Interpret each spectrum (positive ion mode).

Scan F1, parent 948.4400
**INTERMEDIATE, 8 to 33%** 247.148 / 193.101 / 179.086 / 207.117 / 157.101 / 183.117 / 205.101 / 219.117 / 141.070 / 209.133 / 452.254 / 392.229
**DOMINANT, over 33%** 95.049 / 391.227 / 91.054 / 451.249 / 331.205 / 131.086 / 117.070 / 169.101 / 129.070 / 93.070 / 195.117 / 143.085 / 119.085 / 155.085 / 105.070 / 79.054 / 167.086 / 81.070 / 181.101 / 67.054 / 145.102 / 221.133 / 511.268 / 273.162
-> Small ions: 169.101 C13H13+, 157.101 C12H13+, 155.085 C12H11+, 145.102 C11H13+, 143.085 C11H11+, 141.070 C11H9+, 131.086 C10H11+, 129.070 C10H9+, 119.085 C9H11+, 117.070 C9H9+, 105.070 C8H9+, 93.070 C7H9+, 91.054 C7H7+, 81.070 C6H9+, 79.054 C6H7+, 67.054 C5H7+. Possible markers: 91.054 (benzyl or tropylium). Elutes at 3.8 min.

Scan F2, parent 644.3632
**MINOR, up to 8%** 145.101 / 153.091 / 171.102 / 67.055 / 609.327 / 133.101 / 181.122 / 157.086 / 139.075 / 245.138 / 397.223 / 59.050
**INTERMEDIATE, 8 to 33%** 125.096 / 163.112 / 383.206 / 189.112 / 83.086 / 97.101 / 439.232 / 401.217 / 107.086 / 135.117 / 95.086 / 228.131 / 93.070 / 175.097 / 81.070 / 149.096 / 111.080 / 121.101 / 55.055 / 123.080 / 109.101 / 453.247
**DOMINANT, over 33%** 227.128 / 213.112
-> Small ions: 145.101 C11H13+, 135.117 C10H15+, 133.101 C10H13+, 121.101 C9H13+, 109.101 C8H13+, 107.086 C8H11+, 97.101 C7H13+, 95.086 C7H11+, 93.070 C7H9+, 83.086 C6H11+, 81.070 C6H9+, 67.055 C5H7+, 59.050 C3H7O+, 55.055 C4H7+. Formula candidates: C32H54NO12+ (96% of fragment height). Elutes at 3.8 min.

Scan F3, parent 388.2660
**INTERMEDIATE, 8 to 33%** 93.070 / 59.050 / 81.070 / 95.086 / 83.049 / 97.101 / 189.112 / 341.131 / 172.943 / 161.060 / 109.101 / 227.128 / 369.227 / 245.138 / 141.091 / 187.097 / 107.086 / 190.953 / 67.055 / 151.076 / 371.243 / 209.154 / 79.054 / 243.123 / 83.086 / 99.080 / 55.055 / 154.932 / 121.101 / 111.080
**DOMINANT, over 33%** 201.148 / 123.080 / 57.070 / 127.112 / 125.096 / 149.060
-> C20H38NO6+; most likely C20H34O6 as [M+NH4]+. No structure assigned. Estimated probability 0.75. Elutes at 3.8 min.
Peaks: m/z 371.243 C20H35O6+ loss of NH3 | m/z 245.138 C12H21O5+ loss of C8H17NO | m/z 243.123 C12H19O5+ loss of C8H19NO | m/z 227.128 C12H19O4+ loss of C8H19NO2 | m/z 209.154 C13H21O2+ loss of C7H17NO4 | m/z 201.148 C11H21O3+ loss of C9H17NO3 | m/z 189.112 C9H17O4+ loss of C11H21NO2 | m/z 187.097 C9H15O4+ | m/z 161.060 C10H9O2+ | m/z 151.076 C9H11O2+ | m/z 149.060 C9H9O2+ | m/z 141.091 C8H13O2+ | m/z 127.112 C8H15O+ | m/z 125.096 C8H13O+ | m/z 121.101 C9H13+ | m/z 111.080 C7H11O+ | m/z 109.101 C8H13+ | m/z 107.086 C8H11+ | m/z 99.080 C6H11O+ | m/z 97.101 C7H13+ | m/z 95.086 C7H11+ | m/z 93.070 C7H9+ | m/z 83.086 C6H11+ | m/z 83.049 C5H7O+ | m/z 81.070 C6H9+ | m/z 79.054 C6H7+ | m/z 67.055 C5H7+ | m/z 59.050 C3H7O+ | m/z 57.070 C4H9+ | m/z 55.055 C4H7+

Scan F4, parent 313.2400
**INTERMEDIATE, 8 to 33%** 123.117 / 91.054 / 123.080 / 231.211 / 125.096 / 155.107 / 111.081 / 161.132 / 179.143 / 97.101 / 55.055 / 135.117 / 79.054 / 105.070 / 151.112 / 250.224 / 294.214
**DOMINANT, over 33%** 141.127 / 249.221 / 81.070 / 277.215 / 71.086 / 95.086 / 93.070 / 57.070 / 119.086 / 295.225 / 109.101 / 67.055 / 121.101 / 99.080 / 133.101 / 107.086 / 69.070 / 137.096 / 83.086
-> Small ions: 135.117 C10H15+, 123.117 C9H15+, 121.101 C9H13+, 109.101 C8H13+, 107.086 C8H11+, 105.070 C8H9+, 97.101 C7H13+, 95.086 C7H11+, 93.070 C7H9+, 91.054 C7H7+, 83.086 C6H11+, 81.070 C6H9+, 79.054 C6H7+, 71.086 C5H11+, 69.070 C5H9+, 67.055 C5H7+, 57.070 C4H9+, 55.055 C4H7+. Possible markers: 91.054 (benzyl or tropylium). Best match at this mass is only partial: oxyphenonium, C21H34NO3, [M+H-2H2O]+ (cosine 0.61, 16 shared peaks). Elutes at 3.8 min.

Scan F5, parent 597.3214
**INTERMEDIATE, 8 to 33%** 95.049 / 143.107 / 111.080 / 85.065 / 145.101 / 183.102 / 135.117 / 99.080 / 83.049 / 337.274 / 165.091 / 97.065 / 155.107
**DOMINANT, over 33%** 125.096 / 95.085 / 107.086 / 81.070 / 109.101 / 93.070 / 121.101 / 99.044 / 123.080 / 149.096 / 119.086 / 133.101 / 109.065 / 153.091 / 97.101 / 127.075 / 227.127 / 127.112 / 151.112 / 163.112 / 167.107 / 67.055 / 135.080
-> C29H50NaO11+; most likely C29H50O11 as [M+Na]+. No structure assigned. A better scan would help confirm this. Estimated probability 0.71. Elutes at 3.8 min.
Peaks: m/z 337.274 C21H37O3+ | m/z 183.102 C10H15O3+ | m/z 167.107 C10H15O2+ | m/z 165.091 C10H13O2+ | m/z 163.112 C11H15O+ | m/z 155.107 C9H15O2+ | m/z 153.091 C9H13O2+ | m/z 151.112 C10H15O+ | m/z 149.096 C10H13O+ | m/z 145.101 C11H13+ | m/z 143.107 C8H15O2+ | m/z 135.117 C10H15+ | m/z 135.080 C9H11O+ | m/z 133.101 C10H13+ | m/z 127.112 C8H15O+ | m/z 127.075 C7H11O2+ | m/z 125.096 C8H13O+ | m/z 121.101 C9H13+ | m/z 119.086 C9H11+ | m/z 111.080 C7H11O+ | m/z 109.101 C8H13+ | m/z 109.065 C7H9O+ | m/z 107.086 C8H11+ | m/z 99.080 C6H11O+ | m/z 99.044 C5H7O2+ | m/z 97.101 C7H13+ | m/z 97.065 C6H9O+ | m/z 95.085 C7H11+ | m/z 95.049 C6H7O+ | m/z 93.070 C7H9+ | m/z 85.065 C5H9O+ | m/z 83.049 C5H7O+ | m/z 81.070 C6H9+ | m/z 67.055 C5H7+

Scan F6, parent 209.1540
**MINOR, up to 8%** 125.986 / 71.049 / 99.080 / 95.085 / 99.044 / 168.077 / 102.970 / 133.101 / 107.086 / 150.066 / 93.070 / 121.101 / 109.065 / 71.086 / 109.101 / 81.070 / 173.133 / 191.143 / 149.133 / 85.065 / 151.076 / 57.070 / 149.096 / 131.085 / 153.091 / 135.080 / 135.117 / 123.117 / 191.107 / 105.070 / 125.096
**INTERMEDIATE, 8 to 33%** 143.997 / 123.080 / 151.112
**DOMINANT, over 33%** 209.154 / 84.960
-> C13H21O2+; most likely C13H20O2 as [M+H]+. No structure assigned. Estimated probability 0.80. Elutes at 3.8 min.
Ranked candidates for C13H20O2 [M+H]+: 0.25 CC(=O)C=CC12OC1(C)CCCC2(C)C | 0.09 hydroxy-beta-ionone, CC(=O)C=CC1=C(C)CC(O)CC1(C)C | 0.66 not listed
Peaks: m/z 209.154 precursor | m/z 191.143 C13H19O+ loss of H2O | m/z 173.133 C13H17+ loss of 2 H2O | m/z 153.091 C9H13O2+ loss of C4H8 | m/z 151.112 C10H15O+ loss of C3H6O | m/z 151.076 C9H11O2+ loss of C4H10 | m/z 149.133 C11H17+ loss of C2H4O2 | m/z 149.096 C10H13O+ loss of C3H8O | m/z 135.117 C10H15+ loss of C3H6O2 | m/z 135.080 C9H11O+ loss of C4H10O | m/z 133.101 C10H13+ loss of C3H8O2 | m/z 131.085 C10H11+ loss of C3H10O2 | m/z 125.096 C8H13O+ loss of C5H8O | m/z 123.117 C9H15+ loss of C4H6O2 | m/z 121.101 C9H13+ loss of C4H8O2 | m/z 109.101 C8H13+ loss of C5H8O2 | m/z 109.065 C7H9O+ loss of C6H12O | m/z 107.086 C8H11+ loss of C5H10O2 | m/z 105.070 C8H9+ loss of C5H12O2 | m/z 99.080 C6H11O+ loss of C7H10O | m/z 99.044 C5H7O2+ loss of C8H14 | m/z 95.085 C7H11+ loss of C6H10O2 | m/z 93.070 C7H9+ loss of C6H12O2 | m/z 85.065 C5H9O+ loss of C8H12O | m/z 81.070 C6H9+ loss of C7H12O2 | m/z 71.086 C5H11+ loss of C8H10O2 | m/z 71.049 C4H7O+ loss of C9H14O | m/z 57.070 C4H9+ loss of C9H12O2

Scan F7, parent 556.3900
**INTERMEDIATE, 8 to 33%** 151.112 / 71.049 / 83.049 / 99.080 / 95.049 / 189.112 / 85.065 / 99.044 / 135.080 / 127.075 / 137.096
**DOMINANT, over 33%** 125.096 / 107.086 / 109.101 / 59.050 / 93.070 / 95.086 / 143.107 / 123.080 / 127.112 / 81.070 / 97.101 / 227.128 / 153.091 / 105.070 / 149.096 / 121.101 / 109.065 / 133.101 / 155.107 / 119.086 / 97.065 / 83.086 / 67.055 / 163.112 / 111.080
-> Small ions: 133.101 C10H13+, 121.101 C9H13+, 119.086 C9H11+, 109.101 C8H13+, 107.086 C8H11+, 105.070 C8H9+, 97.101 C7H13+, 95.086 C7H11+, 93.070 C7H9+, 83.086 C6H11+, 81.070 C6H9+, 67.055 C5H7+, 59.050 C3H7O+. Elutes at 3.8 min.

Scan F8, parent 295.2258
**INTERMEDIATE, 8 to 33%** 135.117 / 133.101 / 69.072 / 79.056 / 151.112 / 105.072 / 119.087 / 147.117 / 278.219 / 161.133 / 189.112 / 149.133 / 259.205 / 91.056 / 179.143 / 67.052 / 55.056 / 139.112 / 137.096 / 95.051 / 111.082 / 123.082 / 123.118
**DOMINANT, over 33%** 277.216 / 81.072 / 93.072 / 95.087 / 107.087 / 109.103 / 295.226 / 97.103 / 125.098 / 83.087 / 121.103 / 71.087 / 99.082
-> The ion is C18H31O3+. A better scan would help confirm this. Some main peaks are unassigned, so the spectrum may be mixed. Elutes at 3.8 min.

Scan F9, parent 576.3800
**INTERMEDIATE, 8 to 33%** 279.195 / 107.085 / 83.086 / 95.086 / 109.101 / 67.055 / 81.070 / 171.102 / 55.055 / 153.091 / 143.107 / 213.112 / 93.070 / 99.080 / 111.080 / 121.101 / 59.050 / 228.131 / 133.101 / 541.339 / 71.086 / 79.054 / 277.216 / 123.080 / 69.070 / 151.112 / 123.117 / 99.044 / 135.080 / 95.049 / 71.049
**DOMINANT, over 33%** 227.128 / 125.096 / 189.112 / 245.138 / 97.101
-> Small ions: 133.101 C10H13+, 123.117 C9H15+, 121.101 C9H13+, 109.101 C8H13+, 107.085 C8H11+, 97.101 C7H13+, 95.086 C7H11+, 93.070 C7H9+, 83.086 C6H11+, 81.070 C6H9+, 79.054 C6H7+, 71.086 C5H11+, 69.070 C5H9+, 67.055 C5H7+, 59.050 C3H7O+, 55.055 C4H7+. Formula candidates: C33H55NO5P+ (100% of fragment height). Elutes at 3.8 min.

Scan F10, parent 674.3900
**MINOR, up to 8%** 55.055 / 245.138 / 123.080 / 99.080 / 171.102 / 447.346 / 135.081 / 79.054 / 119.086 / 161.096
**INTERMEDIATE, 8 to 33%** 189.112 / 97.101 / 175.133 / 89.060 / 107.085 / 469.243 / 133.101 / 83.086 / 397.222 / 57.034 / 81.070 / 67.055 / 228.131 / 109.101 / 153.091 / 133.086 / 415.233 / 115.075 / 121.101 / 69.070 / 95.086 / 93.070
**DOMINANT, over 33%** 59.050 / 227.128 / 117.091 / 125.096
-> Best ion formula, uncertain: C31H53N7NaO8+. This spectrum alone may not be enough to confirm it. Estimated probability 0.54. Elutes at 3.8 min.
Peaks: m/z 175.133 C9H19O3+ | m/z 171.102 C9H15O3+ | m/z 161.096 C11H13O+ | m/z 153.091 C9H13O2+ | m/z 135.081 C9H11O+ | m/z 133.101 C10H13+ | m/z 125.096 C8H13O+ | m/z 121.101 C9H13+ | m/z 119.086 C9H11+ | m/z 117.091 C6H13O2+ | m/z 115.075 C6H11O2+ | m/z 109.101 C8H13+ | m/z 107.085 C8H11+ | m/z 99.080 C6H11O+ | m/z 97.101 C7H13+ | m/z 95.086 C7H11+ | m/z 93.070 C7H9+ | m/z 83.086 C6H11+ | m/z 81.070 C6H9+ | m/z 79.054 C6H7+ | m/z 69.070 C5H9+ | m/z 67.055 C5H7+ | m/z 59.050 C3H7O+ | m/z 57.034 C3H5O+ | m/z 55.055 C4H7+

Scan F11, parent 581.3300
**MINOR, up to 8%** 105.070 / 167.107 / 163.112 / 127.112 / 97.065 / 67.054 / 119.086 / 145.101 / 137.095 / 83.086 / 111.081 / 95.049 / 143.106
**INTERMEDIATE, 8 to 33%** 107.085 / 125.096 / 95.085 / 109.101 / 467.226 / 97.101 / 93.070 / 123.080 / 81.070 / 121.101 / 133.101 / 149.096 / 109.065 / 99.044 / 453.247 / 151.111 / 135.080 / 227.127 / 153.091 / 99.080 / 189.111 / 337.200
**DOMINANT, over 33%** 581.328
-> Best ion formula, uncertain: C29H50NaO10+. Elutes at 3.8 min.
Peaks: m/z 581.328 precursor | m/z 467.226 C22H36NaO9+ loss of C7H14O | m/z 189.111 C9H17O4+ | m/z 167.107 C10H15O2+ | m/z 163.112 C11H15O+ | m/z 153.091 C9H13O2+ | m/z 151.111 C10H15O+ | m/z 149.096 C10H13O+ | m/z 145.101 C11H13+ | m/z 143.106 C8H15O2+ | m/z 137.095 C9H13O+ | m/z 135.080 C9H11O+ | m/z 133.101 C10H13+ | m/z 127.112 C8H15O+ | m/z 125.096 C8H13O+ | m/z 121.101 C9H13+ | m/z 119.086 C9H11+ | m/z 111.081 C7H11O+ | m/z 109.101 C8H13+ | m/z 109.065 C7H9O+ | m/z 107.085 C8H11+ | m/z 105.070 C8H9+ | m/z 99.080 C6H11O+ | m/z 99.044 C5H7O2+ | m/z 97.101 C7H13+ | m/z 97.065 C6H9O+ | m/z 95.085 C7H11+ | m/z 95.049 C6H7O+ | m/z 93.070 C7H9+ | m/z 83.086 C6H11+ | m/z 81.070 C6H9+ | m/z 67.054 C5H7+

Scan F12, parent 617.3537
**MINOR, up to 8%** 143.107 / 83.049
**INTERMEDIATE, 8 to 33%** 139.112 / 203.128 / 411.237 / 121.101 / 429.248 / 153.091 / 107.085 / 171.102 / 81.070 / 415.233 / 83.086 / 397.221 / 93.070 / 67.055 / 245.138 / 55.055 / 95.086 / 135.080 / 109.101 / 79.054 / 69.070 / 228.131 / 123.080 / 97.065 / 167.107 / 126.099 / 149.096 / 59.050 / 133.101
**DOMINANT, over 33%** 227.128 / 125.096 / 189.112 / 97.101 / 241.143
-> Best ion formula, uncertain: C31H53O12+. Elutes at 3.8 min.
Peaks: m/z 429.248 C22H37O8+ loss of C9H16O4 | m/z 415.233 C21H35O8+ | m/z 411.237 C22H35O7+ | m/z 397.221 C21H33O7+ | m/z 245.138 C12H21O5+ | m/z 241.143 C13H21O4+ | m/z 227.128 C12H19O4+ | m/z 203.128 C10H19O4+ | m/z 189.112 C9H17O4+ | m/z 171.102 C9H15O3+ | m/z 167.107 C10H15O2+ | m/z 153.091 C9H13O2+ | m/z 149.096 C10H13O+ | m/z 143.107 C8H15O2+ | m/z 139.112 C9H15O+ | m/z 135.080 C9H11O+ | m/z 133.101 C10H13+ | m/z 125.096 C8H13O+ | m/z 121.101 C9H13+ | m/z 109.101 C8H13+ | m/z 107.085 C8H11+ | m/z 97.101 C7H13+ | m/z 97.065 C6H9O+ | m/z 95.086 C7H11+ | m/z 93.070 C7H9+ | m/z 83.086 C6H11+ | m/z 83.049 C5H7O+ | m/z 81.070 C6H9+ | m/z 79.054 C6H7+ | m/z 69.070 C5H9+ | m/z 67.055 C5H7+ | m/z 59.050 C3H7O+ | m/z 55.055 C4H7+

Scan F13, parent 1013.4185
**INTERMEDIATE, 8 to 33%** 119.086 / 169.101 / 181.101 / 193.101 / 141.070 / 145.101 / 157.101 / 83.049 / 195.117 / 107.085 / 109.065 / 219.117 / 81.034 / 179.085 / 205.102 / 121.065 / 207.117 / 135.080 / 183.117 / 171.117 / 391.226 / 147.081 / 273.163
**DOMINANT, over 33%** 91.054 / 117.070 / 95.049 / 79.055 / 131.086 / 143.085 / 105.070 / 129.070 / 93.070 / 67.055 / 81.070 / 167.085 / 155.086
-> Small ions: 171.117 C13H15+, 169.101 C13H13+, 157.101 C12H13+, 155.086 C12H11+, 145.101 C11H13+, 143.085 C11H11+, 141.070 C11H9+, 131.086 C10H11+, 129.070 C10H9+, 119.086 C9H11+, 117.070 C9H9+, 107.085 C8H11+, 105.070 C8H9+, 93.070 C7H9+, 91.054 C7H7+, 81.070 C6H9+, 79.055 C6H7+, 67.055 C5H7+. Possible markers: 91.054 (benzyl or tropylium). Elutes at 3.7 min.

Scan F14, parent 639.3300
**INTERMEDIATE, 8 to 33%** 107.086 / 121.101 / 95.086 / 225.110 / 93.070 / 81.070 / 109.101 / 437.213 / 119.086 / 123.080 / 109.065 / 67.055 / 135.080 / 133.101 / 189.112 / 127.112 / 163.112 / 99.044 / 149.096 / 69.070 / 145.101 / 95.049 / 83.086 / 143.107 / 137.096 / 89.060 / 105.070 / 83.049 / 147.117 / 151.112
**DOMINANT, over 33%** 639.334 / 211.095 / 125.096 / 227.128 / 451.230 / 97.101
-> Best ion formula, uncertain: C31H52NaO12+. Elutes at 3.8 min.
Peaks: m/z 639.334 precursor | m/z 437.213 C21H34NaO8+ | m/z 227.128 C12H19O4+ | m/z 225.110 C10H18NaO4+ | m/z 211.095 C9H16NaO4+ | m/z 189.112 C9H17O4+ | m/z 163.112 C11H15O+ | m/z 151.112 C10H15O+ | m/z 149.096 C10H13O+ | m/z 147.117 C11H15+ | m/z 145.101 C11H13+ | m/z 143.107 C8H15O2+ | m/z 137.096 C9H13O+ | m/z 135.080 C9H11O+ | m/z 133.101 C10H13+ | m/z 127.112 C8H15O+ | m/z 125.096 C8H13O+ | m/z 121.101 C9H13+ | m/z 119.086 C9H11+ | m/z 109.101 C8H13+ | m/z 109.065 C7H9O+ | m/z 107.086 C8H11+ | m/z 105.070 C8H9+ | m/z 99.044 C5H7O2+ | m/z 97.101 C7H13+ | m/z 95.086 C7H11+ | m/z 95.049 C6H7O+ | m/z 93.070 C7H9+ | m/z 89.060 C4H9O2+ | m/z 83.086 C6H11+ | m/z 83.049 C5H7O+ | m/z 81.070 C6H9+ | m/z 69.070 C5H9+ | m/z 67.055 C5H7+

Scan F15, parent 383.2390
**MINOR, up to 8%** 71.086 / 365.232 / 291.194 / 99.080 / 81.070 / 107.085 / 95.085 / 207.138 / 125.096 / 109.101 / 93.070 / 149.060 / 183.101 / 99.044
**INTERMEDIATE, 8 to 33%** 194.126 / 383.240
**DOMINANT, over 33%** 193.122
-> C21H35O6+; most likely C21H34O6 as [M+H]+. No structure assigned. Estimated probability 0.77. Elutes at 3.8 min.
Peaks: m/z 383.240 precursor | m/z 365.232 C21H33O5+ loss of H2O | m/z 291.194 C18H27O3+ loss of C3H8O3 | m/z 193.122 C12H17O2+ loss of C9H18O4 | m/z 99.080 C6H11O+ | m/z 81.070 C6H9+ | m/z 71.086 C5H11+

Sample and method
Source: Homo sapiens
Acquired on: Q Exactive
Sample metadata: extract: ethanol-water (9:1); method: C18 reverse phase, positive ESI, Q Exactive; material: arm skin swab
